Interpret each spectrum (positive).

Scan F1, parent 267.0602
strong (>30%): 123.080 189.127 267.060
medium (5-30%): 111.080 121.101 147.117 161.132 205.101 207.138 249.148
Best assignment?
Not annotated. Retention 8.0 min.

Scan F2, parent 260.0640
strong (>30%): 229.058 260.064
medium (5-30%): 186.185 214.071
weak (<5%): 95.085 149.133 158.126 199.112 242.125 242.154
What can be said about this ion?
Unassigned. Retention 8.2 min.

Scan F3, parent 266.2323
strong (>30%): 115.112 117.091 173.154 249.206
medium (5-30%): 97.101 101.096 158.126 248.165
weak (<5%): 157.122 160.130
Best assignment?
Likely Tri(propylene glycol) butyl ether, CCCCOCC(C)OCC(C)OCC(C)O (C13H28O4, [M+NH4]+). Likely class: Organooxygen compounds. Retention 8.1 min.
Structure candidates for C13H28O4 [M+NH4]+, most likely first: Tri(propylene glycol) butyl ether, CCCCOCC(C)OCC(C)OCC(C)O, p=0.70; 3-[3-(3-butoxypropoxy)propoxy]propan-1-ol, CCCCOCCCOCCCOCCCO, p=0.08; something else, p=0.22
Peak formulas, by exact mass: 249.206 C13H29O4+ loss of NH3; 173.154 C10H21O2+ loss of C3H11NO2; 117.091 C6H13O2+; 115.112 C7H15O+; 101.096 C6H13O+; 97.101 C7H13+

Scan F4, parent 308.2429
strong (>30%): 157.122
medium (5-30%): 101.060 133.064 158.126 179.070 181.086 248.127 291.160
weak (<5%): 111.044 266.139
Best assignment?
Low-mass fragments fit 101.060 C5H9O2+. Ranked ion formulas (unconfirmed): C15H34NO5+ (49% of fragment height). Retention 8.1 min.

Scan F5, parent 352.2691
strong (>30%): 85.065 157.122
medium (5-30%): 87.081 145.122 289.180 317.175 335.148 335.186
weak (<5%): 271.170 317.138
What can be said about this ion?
Best ion formula, uncertain: C17H38NO6+. Retention 8.0 min.
Peak formulas, by exact mass: 157.122 C9H17O2+; 145.122 C8H17O2+; 87.081 C5H11O+; 85.065 C5H9O+

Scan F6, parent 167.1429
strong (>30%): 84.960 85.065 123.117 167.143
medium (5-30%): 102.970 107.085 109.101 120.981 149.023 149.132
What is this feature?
The ion is C11H19O+. Retention 8.0 min.
Structure candidates for C11H18O [M+H]+, most likely first: 2,6,6-Trimethyl-1-cyclohexene-1-acetaldehyde, CC1=C(CC=O)C(C)(C)CCC1, p=0.24; something else, p=0.76
Peak formulas, by exact mass: 167.143 precursor; 149.132 C11H17+ loss of H2O; 123.117 C9H15+ loss of C2H4O; 109.101 C8H13+ loss of C3H6O; 107.085 C8H11+ loss of C3H8O; 85.065 C5H9O+ loss of C6H10

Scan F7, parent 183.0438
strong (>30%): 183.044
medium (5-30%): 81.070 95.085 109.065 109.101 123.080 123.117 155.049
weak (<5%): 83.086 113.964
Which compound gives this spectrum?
Mass differences fit CO to 155.049. Low-mass fragments fit 109.065 C7H9O+. Retention 8.1 min.

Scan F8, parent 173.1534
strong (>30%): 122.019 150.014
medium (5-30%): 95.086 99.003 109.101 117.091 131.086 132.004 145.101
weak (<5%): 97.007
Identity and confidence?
Ion C10H21O2+, likely [M+H]+ of C10H20O2; structure open. Some main peaks are unassigned, so the spectrum may be mixed. Retention 8.1 min.

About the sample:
Source given for the study: environmental samples
Acquired on: Q Exactive
Method: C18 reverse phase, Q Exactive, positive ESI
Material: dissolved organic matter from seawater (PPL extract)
Extract: solid phase extraction (PPL), methanol
Project: Lab ETNP 2017 and 2018
